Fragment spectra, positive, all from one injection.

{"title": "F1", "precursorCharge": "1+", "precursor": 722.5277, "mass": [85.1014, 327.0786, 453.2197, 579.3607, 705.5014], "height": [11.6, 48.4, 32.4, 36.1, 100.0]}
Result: Best ion formula, uncertain: C45H73NO4P+. Retention 11.8 min.
Fragment ions: 85.1014 = C6H13+ | 327.0786 = C18H16O4P+ | 453.2197 = C27H34O4P+ | 579.3607 = C36H52O4P+ | 705.5014 = C45H70O4P+ (NH3 lost)
Ranked candidates for C45H69O4P [M+NH4]+: tris(4-nonylphenyl) phosphate, CCCCCCCCCc1ccc(OP(=O)(Oc2ccc(CCCCCCCCC)cc2)Oc2ccc(CCCCCCCCC)cc2)cc1: 0.20 | tris(2-nonylphenyl) phosphate, CCCCCCCCCc1ccccc1OP(=O)(Oc1ccccc1CCCCCCCCC)Oc1ccccc1CCCCCCCCC: 0.05 | (3-nonylphenyl) bis(4-nonylphenyl) phosphate, CCCCCCCCCc1ccc(OP(=O)(Oc2ccc(CCCCCCCCC)cc2)Oc2cccc(CCCCCCCCC)c2)cc1: 0.03 | CC(C)CCCCCCc1ccc(OP(=O)(Oc2ccc(CCCCCCC(C)C)cc2)Oc2ccc(CCCCCCC(C)C)cc2)cc1 (in silico): 0.03 | other: 0.69

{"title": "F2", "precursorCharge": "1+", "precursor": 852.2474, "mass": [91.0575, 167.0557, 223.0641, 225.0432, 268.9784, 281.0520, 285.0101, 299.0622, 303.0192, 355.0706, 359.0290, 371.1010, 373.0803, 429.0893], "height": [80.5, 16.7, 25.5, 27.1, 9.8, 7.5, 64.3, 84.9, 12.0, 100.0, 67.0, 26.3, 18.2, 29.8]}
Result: Likely siloxane background ion. Retention 12.2 min.

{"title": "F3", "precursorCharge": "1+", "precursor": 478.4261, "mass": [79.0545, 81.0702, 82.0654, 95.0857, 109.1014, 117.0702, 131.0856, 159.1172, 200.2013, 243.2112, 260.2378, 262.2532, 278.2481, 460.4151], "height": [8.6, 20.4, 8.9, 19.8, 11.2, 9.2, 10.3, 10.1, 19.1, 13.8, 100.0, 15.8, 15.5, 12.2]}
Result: A weak lead: Cer 30:3;O2, C30H55NO3, [M+H]+. Retention 12.1 min.
Fragment ions: 79.0545 = C6H7+ | 81.0702 = C6H9+ | 82.0654 = C5H8N+ | 95.0857 = C7H11+ | 109.1014 = C8H13+ | 117.0702 = C9H9+ | 131.0856 = C10H11+ | 159.1172 = C12H15+ | 200.2013 = C12H26NO+ | 243.2112 = C18H27+ | 260.2378 = C18H30N+ | 262.2532 = C18H32N+ | 278.2481 = C18H32NO+ | 460.4151 = C30H54NO2+ (H2O lost)

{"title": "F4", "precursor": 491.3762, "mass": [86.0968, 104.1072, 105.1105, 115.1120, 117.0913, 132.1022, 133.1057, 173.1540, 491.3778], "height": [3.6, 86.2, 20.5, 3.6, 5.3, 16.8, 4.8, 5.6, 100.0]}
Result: Tentatively LDGCC 16:0, CCCCCCCCCCCCCCCC(=O)OCC(O)COC(OCC[N+](C)(C)C)C(=O)[O-] or a related isomer (C26H51NO7, [M+H]+). The selected precursor is its M+1 isotope peak. Retention 11.9 min.

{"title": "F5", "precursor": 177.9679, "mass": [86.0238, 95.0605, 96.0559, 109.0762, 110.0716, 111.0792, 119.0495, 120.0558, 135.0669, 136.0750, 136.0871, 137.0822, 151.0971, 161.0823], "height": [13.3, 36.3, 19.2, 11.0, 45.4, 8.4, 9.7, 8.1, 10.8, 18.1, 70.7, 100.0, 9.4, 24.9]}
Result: Unknown. Retention 12.7 min.

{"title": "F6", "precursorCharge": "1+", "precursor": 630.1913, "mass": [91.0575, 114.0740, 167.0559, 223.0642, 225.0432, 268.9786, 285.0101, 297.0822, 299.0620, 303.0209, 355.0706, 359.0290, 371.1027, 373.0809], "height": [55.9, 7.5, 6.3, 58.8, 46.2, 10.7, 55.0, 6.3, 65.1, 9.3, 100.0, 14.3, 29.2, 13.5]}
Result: Likely siloxane background ion. Retention 12.1 min.

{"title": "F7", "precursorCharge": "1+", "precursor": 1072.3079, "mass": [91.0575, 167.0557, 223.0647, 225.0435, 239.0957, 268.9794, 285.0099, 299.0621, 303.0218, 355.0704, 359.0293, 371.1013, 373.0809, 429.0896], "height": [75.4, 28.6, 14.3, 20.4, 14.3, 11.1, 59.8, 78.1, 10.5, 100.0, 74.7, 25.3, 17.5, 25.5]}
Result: Likely siloxane background ion. Retention 11.8 min.

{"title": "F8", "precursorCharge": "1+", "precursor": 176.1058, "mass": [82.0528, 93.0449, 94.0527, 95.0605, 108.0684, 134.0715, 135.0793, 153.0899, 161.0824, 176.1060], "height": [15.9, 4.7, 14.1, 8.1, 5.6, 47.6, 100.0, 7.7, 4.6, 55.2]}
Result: By mass alone: 134.0715 C7H8N3+. Retention 11.9 min.

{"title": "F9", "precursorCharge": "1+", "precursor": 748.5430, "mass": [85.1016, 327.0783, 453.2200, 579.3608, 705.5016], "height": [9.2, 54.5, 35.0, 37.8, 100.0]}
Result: By mass alone: 85.1016 C6H13+. Ranked ion formulas (unconfirmed): C47H75NO4P+, score 0.21. Retention 11.8 min.

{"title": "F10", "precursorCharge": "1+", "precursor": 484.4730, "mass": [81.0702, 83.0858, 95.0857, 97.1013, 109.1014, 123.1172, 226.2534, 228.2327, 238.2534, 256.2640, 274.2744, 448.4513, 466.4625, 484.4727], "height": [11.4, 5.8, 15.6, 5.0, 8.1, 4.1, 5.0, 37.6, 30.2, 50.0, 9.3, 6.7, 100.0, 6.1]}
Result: Likely the lipid Cer 30:0;O2 (C30H61NO3, [M+H]+). Retention 11.6 min.
Fragment ions: 81.0702 = C6H9+ | 83.0858 = C6H11+ | 95.0857 = C7H11+ | 97.1013 = C7H13+ | 109.1014 = C8H13+ | 123.1172 = C9H15+ | 226.2534 = C15H32N+ | 228.2327 = C14H30NO+ | 238.2534 = C16H32N+ | 256.2640 = C16H34NO+ | 274.2744 = C16H36NO2+ | 448.4513 = C30H58NO+ (2 H2O lost) | 466.4625 = C30H60NO2+ (H2O lost) | 484.4727 = C30H62NO3+ (precursor)

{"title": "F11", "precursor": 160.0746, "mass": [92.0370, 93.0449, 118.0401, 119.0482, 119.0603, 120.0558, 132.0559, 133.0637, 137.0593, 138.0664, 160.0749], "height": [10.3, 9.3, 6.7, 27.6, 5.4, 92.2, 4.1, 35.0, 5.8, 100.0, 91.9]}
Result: Mass differences fit HCN to 133.0637. By mass alone: 120.0558 C6H6N3+, 119.0603 C7H7N2+, 118.0401 C6H4N3+, 93.0449 C5H5N2+. Retention 12.6 min.

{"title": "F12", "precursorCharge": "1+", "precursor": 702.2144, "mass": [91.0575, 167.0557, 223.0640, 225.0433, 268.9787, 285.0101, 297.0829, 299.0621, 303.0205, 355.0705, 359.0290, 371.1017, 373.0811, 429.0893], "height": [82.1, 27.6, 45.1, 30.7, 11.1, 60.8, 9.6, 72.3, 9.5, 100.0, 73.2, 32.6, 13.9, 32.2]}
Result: Likely siloxane background ion. Retention 12.0 min.

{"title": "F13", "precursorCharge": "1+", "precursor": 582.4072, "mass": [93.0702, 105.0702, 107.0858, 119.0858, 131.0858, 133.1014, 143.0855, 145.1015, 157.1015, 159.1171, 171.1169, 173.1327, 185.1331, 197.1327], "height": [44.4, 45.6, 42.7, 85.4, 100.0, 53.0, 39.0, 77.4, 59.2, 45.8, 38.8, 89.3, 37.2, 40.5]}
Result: By mass alone: 173.1327 C13H17+, 171.1169 C13H15+, 159.1171 C12H15+, 157.1015 C12H13+, 145.1015 C11H13+, 143.0855 C11H11+, 133.1014 C10H13+, 131.0858 C10H11+, 119.0858 C9H11+, 107.0858 C8H11+, 105.0702 C8H9+, 93.0702 C7H9+. Ranked ion formulas (unconfirmed): C36H57NO3P+, score 0.10. Retention 12.0 min.

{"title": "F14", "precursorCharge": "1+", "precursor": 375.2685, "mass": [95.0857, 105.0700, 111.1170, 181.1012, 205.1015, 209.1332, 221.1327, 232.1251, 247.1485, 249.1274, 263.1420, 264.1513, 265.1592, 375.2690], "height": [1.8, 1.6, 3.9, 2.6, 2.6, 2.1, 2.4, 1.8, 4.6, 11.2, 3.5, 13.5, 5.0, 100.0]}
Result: Best ion formula, uncertain: C27H35O+. Retention 12.2 min.
Fragment ions: 95.0857 = C7H11+ | 105.0700 = C8H9+ | 111.1170 = C8H15+ | 181.1012 = C14H13+ | 205.1015 = C16H13+ | 209.1332 = C16H17+ | 221.1327 = C17H17+ | 232.1251 = C18H16+• | 247.1485 = C19H19+ | 249.1274 = C18H17O+ | 264.1513 = C19H20O+• | 265.1592 = C19H21O+ | 375.2690 = C27H35O+ (precursor)

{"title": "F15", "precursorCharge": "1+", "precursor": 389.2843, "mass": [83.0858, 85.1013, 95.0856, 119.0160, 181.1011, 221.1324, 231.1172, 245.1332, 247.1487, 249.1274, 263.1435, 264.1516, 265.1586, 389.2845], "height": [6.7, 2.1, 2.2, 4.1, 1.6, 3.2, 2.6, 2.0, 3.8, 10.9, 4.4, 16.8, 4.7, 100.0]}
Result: Ion C28H37O+, likely [M+H]+ of C28H36O; structure open. Retention 12.5 min.
Fragment ions: 83.0858 = C6H11+ | 85.1013 = C6H13+ | 95.0856 = C7H11+ | 181.1011 = C14H13+ | 221.1324 = C17H17+ | 231.1172 = C18H15+ | 245.1332 = C19H17+ | 247.1487 = C19H19+ | 249.1274 = C18H17O+ | 263.1435 = C19H19O+ | 264.1516 = C19H20O+• | 265.1586 = C19H21O+ | 389.2845 = C28H37O+ (precursor)
Ranked candidates: CC(C)C(C)C=CC(C)C1CC=C2C3=C(C=CC21C)C1(C)CCC(=O)C=C1C=C3 as [M+H]+ (in silico): 0.14 | Colletosterol A, CC(C)C(C)C=CC(C)C1CC(=O)C2=C3C=CC4=CC(O)CCC4(C)C3(O)CCC21C as [M+H-2H2O]+: 0.03 | other: 0.83

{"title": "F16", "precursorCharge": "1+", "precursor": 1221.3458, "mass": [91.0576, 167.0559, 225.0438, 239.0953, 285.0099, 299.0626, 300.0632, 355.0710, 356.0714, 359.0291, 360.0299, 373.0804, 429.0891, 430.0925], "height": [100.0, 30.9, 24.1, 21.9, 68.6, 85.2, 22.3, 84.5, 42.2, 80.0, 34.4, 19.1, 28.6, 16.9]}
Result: Likely siloxane background ion. Retention 12.0 min.

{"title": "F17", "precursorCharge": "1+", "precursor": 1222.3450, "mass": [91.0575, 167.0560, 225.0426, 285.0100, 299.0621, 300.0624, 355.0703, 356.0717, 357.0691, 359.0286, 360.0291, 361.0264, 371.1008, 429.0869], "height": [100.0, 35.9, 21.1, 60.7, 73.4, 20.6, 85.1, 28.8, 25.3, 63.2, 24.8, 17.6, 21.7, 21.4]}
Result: Likely siloxane background ion. Retention 12.3 min.

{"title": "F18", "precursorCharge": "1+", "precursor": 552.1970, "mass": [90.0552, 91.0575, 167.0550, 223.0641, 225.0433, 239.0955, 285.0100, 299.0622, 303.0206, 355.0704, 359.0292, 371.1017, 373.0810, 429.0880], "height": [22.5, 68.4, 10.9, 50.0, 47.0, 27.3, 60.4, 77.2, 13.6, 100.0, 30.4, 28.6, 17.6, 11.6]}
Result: Likely siloxane background ion. Retention 12.4 min.

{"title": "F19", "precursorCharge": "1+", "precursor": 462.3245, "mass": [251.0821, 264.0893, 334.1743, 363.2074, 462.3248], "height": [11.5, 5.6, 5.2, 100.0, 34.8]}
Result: Ranked ion formulas (unconfirmed): C24H48NO5S+, score 0.17. Retention 12.0 min.

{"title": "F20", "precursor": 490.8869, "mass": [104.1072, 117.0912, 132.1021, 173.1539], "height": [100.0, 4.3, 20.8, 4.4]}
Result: By mass alone: 132.1021 C6H14NO2+, 104.1072 C5H14NO+. Retention 11.9 min.

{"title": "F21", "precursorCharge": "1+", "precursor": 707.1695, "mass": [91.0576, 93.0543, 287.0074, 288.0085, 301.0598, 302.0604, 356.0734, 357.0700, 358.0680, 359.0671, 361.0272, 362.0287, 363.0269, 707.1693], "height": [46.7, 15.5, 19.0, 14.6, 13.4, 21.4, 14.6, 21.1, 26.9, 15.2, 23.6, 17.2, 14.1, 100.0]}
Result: By mass alone: 93.0543 C3H9O3+. Ranked ion formulas (unconfirmed): C30H35N4O12S2+, score 0.09. Retention 12.0 min.

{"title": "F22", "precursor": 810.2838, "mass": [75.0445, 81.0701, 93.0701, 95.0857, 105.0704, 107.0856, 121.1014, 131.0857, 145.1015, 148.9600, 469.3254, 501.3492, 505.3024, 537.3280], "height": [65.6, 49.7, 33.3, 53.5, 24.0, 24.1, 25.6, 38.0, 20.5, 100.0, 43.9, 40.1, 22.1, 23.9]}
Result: By mass alone: 145.1015 C11H13+, 131.0857 C10H11+, 121.1014 C9H13+, 107.0856 C8H11+, 105.0704 C8H9+, 95.0857 C7H11+, 93.0701 C7H9+, 81.0701 C6H9+, 75.0445 C3H7O2+. Retention 11.8 min.

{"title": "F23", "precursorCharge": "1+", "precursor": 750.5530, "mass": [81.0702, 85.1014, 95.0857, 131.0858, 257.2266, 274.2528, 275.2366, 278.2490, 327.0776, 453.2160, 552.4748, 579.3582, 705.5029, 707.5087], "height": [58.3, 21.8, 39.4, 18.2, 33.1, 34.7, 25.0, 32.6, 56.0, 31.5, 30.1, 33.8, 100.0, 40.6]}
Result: Best ion formula, uncertain: C43H76NO9+. A better scan would help confirm this. Retention 12.3 min.
Fragment ions: 81.0702 = C6H9+ | 85.1014 = C6H13+ | 95.0857 = C7H11+ | 131.0858 = C10H11+ | 257.2266 = C19H29+ | 274.2528 = C19H32N+ | 275.2366 = C19H31O+ | 278.2490 = C18H32NO+ | 707.5087 = C41H71O9+ (C2H5N lost)

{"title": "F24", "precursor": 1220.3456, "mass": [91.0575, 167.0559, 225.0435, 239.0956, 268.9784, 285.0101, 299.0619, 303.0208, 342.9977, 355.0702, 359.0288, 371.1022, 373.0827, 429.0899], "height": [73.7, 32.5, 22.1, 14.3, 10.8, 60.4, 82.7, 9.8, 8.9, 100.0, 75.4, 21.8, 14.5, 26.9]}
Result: Likely siloxane background ion. Retention 12.2 min.

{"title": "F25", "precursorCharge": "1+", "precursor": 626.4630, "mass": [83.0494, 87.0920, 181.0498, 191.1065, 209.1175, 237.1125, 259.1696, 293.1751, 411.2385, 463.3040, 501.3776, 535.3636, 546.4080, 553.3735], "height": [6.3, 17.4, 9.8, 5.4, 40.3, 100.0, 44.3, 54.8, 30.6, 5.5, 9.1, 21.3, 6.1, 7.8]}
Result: Best ion formula, uncertain: C35H64NO8+. Retention 12.3 min.
Fragment ions: 83.0494 = C5H7O+ | 181.0498 = C9H9O4+ | 191.1065 = C12H15O2+ | 209.1175 = C12H17O3+ | 237.1125 = C13H17O4+ | 259.1696 = C17H23O2+ | 293.1751 = C17H25O4+ | 411.2385 = C22H35O7+ | 501.3776 = C28H53O7+ | 553.3735 = C31H53O8+ (C4H11N lost)

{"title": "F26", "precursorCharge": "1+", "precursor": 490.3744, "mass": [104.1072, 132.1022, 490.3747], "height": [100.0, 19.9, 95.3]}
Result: Likely LDGCC 16:0, CCCCCCCCCCCCCCCC(=O)OCC(O)COC(OCC[N+](C)(C)C)C(=O)[O-] or a close isomer (C26H51NO7, [M+H]+). Retention 11.6 min.
Fragment ions: 104.1072 = C5H14NO+ | 132.1022 = C6H14NO2+ | 490.3747 = C26H52NO7+ (precursor)
Ranked candidates for C26H51NO7 [M+H]+: LDGCC 16:0, CCCCCCCCCCCCCCCC(=O)OCC(O)COC(OCC[N+](C)(C)C)C(=O)[O-]: 0.84 | other: 0.16

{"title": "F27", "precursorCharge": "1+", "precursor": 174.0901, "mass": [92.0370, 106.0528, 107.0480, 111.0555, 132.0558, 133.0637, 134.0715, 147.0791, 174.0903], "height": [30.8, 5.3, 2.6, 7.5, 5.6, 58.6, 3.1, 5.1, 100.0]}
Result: By mass alone: 134.0715 C7H8N3+, 132.0558 C7H6N3+. Retention 12.3 min.

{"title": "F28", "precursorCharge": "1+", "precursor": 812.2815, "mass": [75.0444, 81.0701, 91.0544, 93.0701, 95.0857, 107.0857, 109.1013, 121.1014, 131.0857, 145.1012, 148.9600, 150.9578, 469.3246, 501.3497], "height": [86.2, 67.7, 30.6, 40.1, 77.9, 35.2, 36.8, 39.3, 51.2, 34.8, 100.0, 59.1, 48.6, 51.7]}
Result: By mass alone: 145.1012 C11H13+, 131.0857 C10H11+, 121.1014 C9H13+, 109.1013 C8H13+, 107.0857 C8H11+, 95.0857 C7H11+, 93.0701 C7H9+, 91.0544 C7H7+, 81.0701 C6H9+, 75.0444 C3H7O2+. Retention 11.8 min.

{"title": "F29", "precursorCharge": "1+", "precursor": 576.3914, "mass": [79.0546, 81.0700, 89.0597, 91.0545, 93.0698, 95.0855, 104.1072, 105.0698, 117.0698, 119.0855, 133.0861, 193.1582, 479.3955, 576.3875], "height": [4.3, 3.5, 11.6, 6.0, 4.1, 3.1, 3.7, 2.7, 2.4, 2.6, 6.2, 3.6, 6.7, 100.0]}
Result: By mass alone: 133.0861 C6H13O3+, 119.0855 C9H11+, 117.0698 C9H9+, 105.0698 C8H9+, 104.1072 C5H14NO+, 95.0855 C7H11+, 93.0698 C7H9+, 91.0545 C7H7+, 89.0597 C4H9O2+, 81.0700 C6H9+, 79.0546 C6H7+. Retention 12.5 min.

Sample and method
Source given for the study: environmental samples
Mass spectrometer: Q Exactive
Run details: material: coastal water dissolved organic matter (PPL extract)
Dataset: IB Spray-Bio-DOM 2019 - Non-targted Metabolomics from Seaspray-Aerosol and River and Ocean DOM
